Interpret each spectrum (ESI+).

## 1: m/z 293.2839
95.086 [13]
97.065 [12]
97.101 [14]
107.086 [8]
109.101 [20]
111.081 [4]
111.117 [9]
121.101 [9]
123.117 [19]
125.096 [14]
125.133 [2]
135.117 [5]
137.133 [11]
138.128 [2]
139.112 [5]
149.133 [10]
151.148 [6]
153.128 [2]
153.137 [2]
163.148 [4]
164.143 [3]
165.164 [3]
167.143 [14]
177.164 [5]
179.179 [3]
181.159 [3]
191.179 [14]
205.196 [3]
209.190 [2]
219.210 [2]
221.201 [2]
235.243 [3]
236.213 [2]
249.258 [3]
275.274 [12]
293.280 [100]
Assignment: Neutral losses: H2O to 275.274. By mass alone: 165.164 C12H21+, 163.148 C12H19+, 153.128 C10H17O+, 151.148 C11H19+, 149.133 C11H17+, 137.133 C10H17+, 135.117 C10H15+, 125.133 C9H17+, 123.117 C9H15+, 121.101 C9H13+, 111.117 C8H15+, 109.101 C8H13+, 107.086 C8H11+, 97.101 C7H13+, 95.086 C7H11+. tR 29.0 min.

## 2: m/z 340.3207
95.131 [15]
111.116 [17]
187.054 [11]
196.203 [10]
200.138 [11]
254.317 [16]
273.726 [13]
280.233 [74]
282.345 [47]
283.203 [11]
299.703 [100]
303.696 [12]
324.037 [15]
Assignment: Tentative composition C21H42NO2+. Much of the strong signal is not assigned to this ion. tR 29.0 min.

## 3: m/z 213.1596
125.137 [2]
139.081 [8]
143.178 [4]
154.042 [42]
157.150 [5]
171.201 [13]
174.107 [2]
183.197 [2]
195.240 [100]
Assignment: Ion formula C11H21N2O2+; adduct and structure open. A better scan would help confirm this. Much of the strong signal is not assigned to this ion. tR 29.0 min.

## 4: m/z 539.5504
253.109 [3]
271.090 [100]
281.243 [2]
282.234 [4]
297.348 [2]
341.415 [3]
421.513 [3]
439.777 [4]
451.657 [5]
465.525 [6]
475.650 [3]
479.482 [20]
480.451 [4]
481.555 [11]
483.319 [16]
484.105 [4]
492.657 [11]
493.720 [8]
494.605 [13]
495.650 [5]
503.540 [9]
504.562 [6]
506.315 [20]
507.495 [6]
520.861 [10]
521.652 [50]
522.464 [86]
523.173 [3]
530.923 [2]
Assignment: Tentative composition C34H71N2O2+. A better scan would help confirm this. Much of the strong signal is not assigned to this ion. tR 29.0 min.

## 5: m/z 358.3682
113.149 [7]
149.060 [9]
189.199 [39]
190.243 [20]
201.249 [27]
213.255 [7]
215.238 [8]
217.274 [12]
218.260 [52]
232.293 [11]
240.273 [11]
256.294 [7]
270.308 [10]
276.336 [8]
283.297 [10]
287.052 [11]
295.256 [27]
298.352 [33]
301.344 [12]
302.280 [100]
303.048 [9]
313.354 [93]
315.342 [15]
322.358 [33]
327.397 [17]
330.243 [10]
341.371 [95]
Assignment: Tentative composition C22H48NO2+. Much of the strong signal is not assigned to this ion. tR 29.1 min.

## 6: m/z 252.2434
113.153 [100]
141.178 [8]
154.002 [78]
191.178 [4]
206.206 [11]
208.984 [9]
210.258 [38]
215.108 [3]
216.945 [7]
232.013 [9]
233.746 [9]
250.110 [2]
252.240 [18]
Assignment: Ion formula C15H30N3+; adduct and structure open. A better scan would help confirm this. Much of the strong signal is not assigned to this ion. tR 29.2 min.

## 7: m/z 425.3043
95.086 [4] "C7H11+"
109.101 [2]
111.081 [3] "C7H11O+"
123.117 [3] "C9H15+"
135.080 [7] "C9H11O+"
140.143 [67]
141.147 [28]
149.060 [23] "C9H9O2+"
149.097 [3]
163.112 [4] "C11H15O+"
167.142 [2]
175.126 [3]
211.111 [49] "C15H15O+"
217.160 [3] "C15H21O+"
259.168 [8] "C17H23O2+"
267.174 [38] "C19H23O+"
269.170 [4]
283.185 [3]
285.185 [6] "C19H25O2+"
303.229 [4]
307.220 [4]
313.178 [5] "C20H25O3+"
321.221 [18] "C23H29O+"
323.236 [24] "C23H31O+"
325.230 [17]
327.227 [3]
339.270 [2]
341.249 [11] "C23H33O2+ (loss of C5H8O)"
351.232 [4] "C24H31O2+ (loss of C4H10O)"
368.233 [3]
369.256 [50]
381.315 [8] "C27H41O+ (loss of CO2)"
397.312 [4] "C27H41O2+ (loss of CO)"
407.297 [5] "C28H39O2+ (loss of H2O)"
407.362 [2]
425.302 [100] "precursor"
Assignment: Tentative composition C28H41O3+. A better scan would help confirm this. tR 29.2 min.

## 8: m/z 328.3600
97.101 [1] "C7H13+"
156.175 [11] "C10H22N+"
160.169 [1] "C9H22NO+"
184.206 [1] "C12H26N+"
212.237 [12] "C14H30N+"
216.232 [1] "C13H30NO+"
267.268 [1]
280.299 [1] "C19H38N+ (loss of C2H8O)"
282.316 [1] "C19H40N+ (loss of C2H6O)"
298.310 [7] "C19H40NO+ (loss of C2H6)"
300.326 [1] "C19H42NO+ (loss of C2H4)"
310.311 [6]
310.346 [4] "C21H44N+ (loss of H2O)"
311.295 [1]
328.357 [100] "precursor"
Assignment: Tentative composition C21H46NO+. tR 29.3 min.

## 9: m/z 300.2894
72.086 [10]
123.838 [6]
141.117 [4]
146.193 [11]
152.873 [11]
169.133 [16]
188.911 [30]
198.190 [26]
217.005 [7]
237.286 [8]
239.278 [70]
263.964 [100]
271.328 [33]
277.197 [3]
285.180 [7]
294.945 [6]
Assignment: Tentative composition C18H38NO2+. Much of the strong signal is not assigned to this ion. tR 29.3 min.

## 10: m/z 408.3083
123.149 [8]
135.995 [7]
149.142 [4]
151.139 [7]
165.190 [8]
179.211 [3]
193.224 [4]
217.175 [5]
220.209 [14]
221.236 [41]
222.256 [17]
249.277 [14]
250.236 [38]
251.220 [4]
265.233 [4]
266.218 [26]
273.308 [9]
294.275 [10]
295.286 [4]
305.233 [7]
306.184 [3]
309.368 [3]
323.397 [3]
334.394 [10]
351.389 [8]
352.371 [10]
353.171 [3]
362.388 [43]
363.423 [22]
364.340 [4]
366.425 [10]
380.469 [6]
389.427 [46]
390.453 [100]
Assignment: Tentative composition C24H42NO4+. A better scan would help confirm this. Much of the strong signal is not assigned to this ion. tR 29.3 min.

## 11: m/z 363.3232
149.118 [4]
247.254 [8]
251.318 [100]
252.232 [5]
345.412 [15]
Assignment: Ion formula C22H44NaO2+; adduct and structure open. Another ion of the same compound would help confirm this. Much of the strong signal is not assigned to this ion. tR 29.4 min.

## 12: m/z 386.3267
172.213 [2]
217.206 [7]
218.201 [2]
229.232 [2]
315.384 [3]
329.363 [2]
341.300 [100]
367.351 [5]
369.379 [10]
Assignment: Tentative composition C22H44NO4+. A better scan would help confirm this. Much of the strong signal is not assigned to this ion. tR 29.4 min.

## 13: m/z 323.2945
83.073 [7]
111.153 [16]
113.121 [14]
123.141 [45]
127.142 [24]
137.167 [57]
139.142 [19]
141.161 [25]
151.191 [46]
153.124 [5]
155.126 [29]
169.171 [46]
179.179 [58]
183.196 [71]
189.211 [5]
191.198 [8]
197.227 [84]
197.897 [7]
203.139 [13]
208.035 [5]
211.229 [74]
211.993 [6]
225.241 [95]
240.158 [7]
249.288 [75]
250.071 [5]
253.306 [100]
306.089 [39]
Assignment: Ion formula C21H39O2+; adduct and structure open. A better scan would help confirm this. Much of the strong signal is not assigned to this ion. tR 29.5 min.

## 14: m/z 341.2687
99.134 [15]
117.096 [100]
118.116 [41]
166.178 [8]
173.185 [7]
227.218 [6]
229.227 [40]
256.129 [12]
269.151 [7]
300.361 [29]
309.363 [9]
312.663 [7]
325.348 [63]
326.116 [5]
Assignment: Tentative composition C20H37O4+. Another ion of the same compound would help confirm this. Much of the strong signal is not assigned to this ion. tR 29.5 min.

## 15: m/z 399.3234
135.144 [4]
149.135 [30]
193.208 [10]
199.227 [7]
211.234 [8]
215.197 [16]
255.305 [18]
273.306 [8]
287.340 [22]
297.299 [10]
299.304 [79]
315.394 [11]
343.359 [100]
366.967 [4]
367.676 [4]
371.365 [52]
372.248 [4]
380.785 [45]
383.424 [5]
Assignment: Tentative composition C27H43O2+. A better scan would help confirm this. Much of the strong signal is not assigned to this ion. tR 29.5 min.

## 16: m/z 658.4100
133.065 [11] "C9H9O+"
135.080 [49] "C9H11O+"
173.096 [3]
189.127 [6] "C13H17O+"
191.107 [3]
285.148 [100] "C18H21O3+"
341.211 [98] "C22H29O3+"
Assignment: Ion C41H56NO6+, likely [M+NH4]+ of C41H52O6; structure open. Likely class: Benzene and substituted derivatives. tR 29.5 min.
Chance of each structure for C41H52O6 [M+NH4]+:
  CC(C)(C)c1ccc(OCC(O)COc2ccc(C(C)(C)c3ccc(OCC(O)COc4ccc(C(C)(C)C)cc4)cc3)cc2)cc1 (in silico) (22%)
  not listed (78%)

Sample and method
Species: Homo sapiens
Acquired on: LTQ Orbitrap Velos
Treatment: icMERS-CoV infection
Time: 36 h
Material: primary human airway epithelial cells
Method: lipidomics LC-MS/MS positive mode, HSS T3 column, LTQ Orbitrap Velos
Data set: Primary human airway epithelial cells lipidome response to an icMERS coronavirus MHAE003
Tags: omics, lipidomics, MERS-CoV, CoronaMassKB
